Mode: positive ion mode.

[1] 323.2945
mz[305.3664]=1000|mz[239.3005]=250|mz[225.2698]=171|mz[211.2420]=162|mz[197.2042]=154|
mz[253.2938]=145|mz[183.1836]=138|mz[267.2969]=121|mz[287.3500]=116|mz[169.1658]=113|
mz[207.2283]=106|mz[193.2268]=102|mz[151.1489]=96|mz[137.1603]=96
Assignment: Ion formula C21H39O2+; adduct and structure open. This scan alone may not settle the call. Much of the strong signal is not assigned to this ion. Elutes at 29.4 min.

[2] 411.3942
mz[411.3949]=1000 = C25H51N2O2+ precursor|mz[156.1384]=167 = C9H18NO+|mz[256.2635]=154 = C16H34NO+|mz[138.1278]=125 = C9H16N+|mz[123.1170]=111 = C9H15+|
mz[140.1071]=101 = C8H14NO+|mz[140.1435]=92 = C9H18N+|mz[378.3741]=62|mz[322.3108]=48 = C21H40NO+ loss of C4H11NO|mz[145.1337]=47 = C7H17N2O+|
mz[169.1701]=45 = C10H21N2+|mz[141.1105]=43|mz[135.0805]=31 = C9H11O+|mz[282.2792]=30 = C18H36NO+
Assignment: Tentative composition C25H51N2O2+. Confidence 0.63. Elutes at 29.6 min.
Candidates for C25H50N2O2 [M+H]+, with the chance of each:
  CCCCCCCCCCCCCCCC(=O)NC1CC(C)(C)N(O)C(C)(C)C1: 0.15
  CCCCCCCCCCCC(=O)N(CCCC)C1CC(C)(C)N(O)C(C)(C)C1: 0.05
  none of these: 0.80

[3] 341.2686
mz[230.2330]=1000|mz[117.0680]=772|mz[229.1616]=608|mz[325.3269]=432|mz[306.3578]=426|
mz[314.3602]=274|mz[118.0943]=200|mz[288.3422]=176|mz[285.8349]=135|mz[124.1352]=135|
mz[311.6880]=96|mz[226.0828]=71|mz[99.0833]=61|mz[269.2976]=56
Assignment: Tentative composition C20H37O4+. Another ion of the same compound would help confirm this. Much of the strong signal is not assigned to this ion. Elutes at 29.5 min.

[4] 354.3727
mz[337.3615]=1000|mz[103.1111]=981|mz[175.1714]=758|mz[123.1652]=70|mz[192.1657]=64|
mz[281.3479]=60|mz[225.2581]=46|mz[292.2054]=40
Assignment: Tentative composition C23H48NO+. This scan alone may not settle the call. Much of the strong signal is not assigned to this ion. Elutes at 29.6 min.

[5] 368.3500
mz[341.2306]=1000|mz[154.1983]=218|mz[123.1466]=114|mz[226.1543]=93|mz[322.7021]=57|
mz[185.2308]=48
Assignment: Tentative composition C23H46NO2+. This scan alone may not settle the call. Much of the strong signal is not assigned to this ion. Elutes at 29.7 min.

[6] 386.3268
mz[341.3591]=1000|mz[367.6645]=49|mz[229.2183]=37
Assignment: Tentative composition C22H44NO4+. Much of the strong signal is not assigned to this ion. Elutes at 29.5 min.

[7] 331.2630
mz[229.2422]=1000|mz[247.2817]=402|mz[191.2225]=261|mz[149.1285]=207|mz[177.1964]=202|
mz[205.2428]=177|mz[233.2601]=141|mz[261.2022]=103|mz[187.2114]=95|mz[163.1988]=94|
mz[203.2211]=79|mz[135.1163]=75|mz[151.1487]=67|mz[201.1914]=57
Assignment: Ion formula C22H35O2+; adduct and structure open. This scan alone may not settle the call. Much of the strong signal is not assigned to this ion. Elutes at 29.7 min.

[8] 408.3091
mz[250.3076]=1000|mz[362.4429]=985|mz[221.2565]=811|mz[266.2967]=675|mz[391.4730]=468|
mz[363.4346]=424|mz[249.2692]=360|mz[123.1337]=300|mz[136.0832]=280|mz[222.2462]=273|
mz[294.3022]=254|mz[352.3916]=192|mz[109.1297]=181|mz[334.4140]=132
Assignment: Tentative composition C24H42NO4+. This scan alone may not settle the call. Much of the strong signal is not assigned to this ion. Elutes at 29.3 min.

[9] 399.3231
mz[381.3156]=1000 = C27H41O+ loss of H2O|mz[399.3262]=594 = C27H43O2+ precursor|mz[183.1743]=350 = C12H23O+|mz[99.0806]=261 = C6H11O+|mz[175.1117]=255 = C12H15O+|
mz[149.0960]=137 = C10H13O+|mz[353.3204]=118 = C26H41+ loss of CH2O2|mz[313.2527]=100 = C22H33O+ loss of C5H10O|mz[95.0857]=98 = C7H11+|mz[315.2684]=91 = C22H35O+ loss of C5H8O|
mz[193.1950]=71 = C14H25+|mz[184.1777]=67|mz[363.3047]=64 = C27H39+ loss of 2 H2O|mz[269.1904]=61 = C19H25O+
Assignment: Tentative composition C27H43O2+. Confidence 0.80. Elutes at 29.5 min.

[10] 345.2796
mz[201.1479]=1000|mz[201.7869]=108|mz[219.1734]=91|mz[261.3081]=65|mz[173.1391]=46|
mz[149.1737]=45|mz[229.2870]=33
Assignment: Tentative composition C23H37O2+. This scan alone may not settle the call. Much of the strong signal is not assigned to this ion. Elutes at 29.7 min.

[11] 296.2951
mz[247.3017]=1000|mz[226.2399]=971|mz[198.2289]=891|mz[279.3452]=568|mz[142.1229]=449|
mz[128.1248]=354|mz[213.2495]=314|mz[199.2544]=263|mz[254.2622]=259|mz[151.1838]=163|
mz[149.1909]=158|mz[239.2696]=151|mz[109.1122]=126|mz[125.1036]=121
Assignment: Tentative composition C19H38NO+. This scan alone may not settle the call. Much of the strong signal is not assigned to this ion. Elutes at 29.8 min.

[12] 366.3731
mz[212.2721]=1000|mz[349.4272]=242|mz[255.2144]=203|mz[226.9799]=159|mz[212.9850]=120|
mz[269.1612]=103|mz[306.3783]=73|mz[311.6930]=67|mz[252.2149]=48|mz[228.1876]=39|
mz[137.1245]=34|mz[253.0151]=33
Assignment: Ion formula C24H48NO+; adduct and structure open. This scan alone may not settle the call. Much of the strong signal is not assigned to this ion. Elutes at 29.5 min.

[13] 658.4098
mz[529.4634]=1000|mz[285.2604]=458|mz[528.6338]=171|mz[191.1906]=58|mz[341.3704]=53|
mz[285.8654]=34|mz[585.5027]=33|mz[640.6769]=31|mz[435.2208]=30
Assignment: Tentative composition C41H56NO6+. This scan alone may not settle the call. Much of the strong signal is not assigned to this ion. Elutes at 29.5 min.

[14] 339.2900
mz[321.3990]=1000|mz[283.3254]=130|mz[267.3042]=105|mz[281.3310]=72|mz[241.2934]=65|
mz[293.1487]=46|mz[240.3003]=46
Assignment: Tentative composition C21H39O3+. This scan alone may not settle the call. Much of the strong signal is not assigned to this ion. Elutes at 29.8 min.

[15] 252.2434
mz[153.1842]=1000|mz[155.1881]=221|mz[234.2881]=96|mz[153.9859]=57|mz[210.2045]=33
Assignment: Ion formula C15H30N3+; adduct and structure open. This scan alone may not settle the call. Much of the strong signal is not assigned to this ion. Elutes at 29.8 min.

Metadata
Species: Homo sapiens
Mass spectrometer: LTQ Orbitrap Velos
Study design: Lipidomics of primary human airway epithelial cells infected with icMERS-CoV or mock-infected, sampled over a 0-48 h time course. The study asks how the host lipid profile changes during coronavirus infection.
Sample metadata: material: primary human airway epithelial cells; time: 12 h; method: lipidomics LC-MS/MS positive mode, HSS T3 column, LTQ Orbitrap Velos; treatment: mock infection
Project: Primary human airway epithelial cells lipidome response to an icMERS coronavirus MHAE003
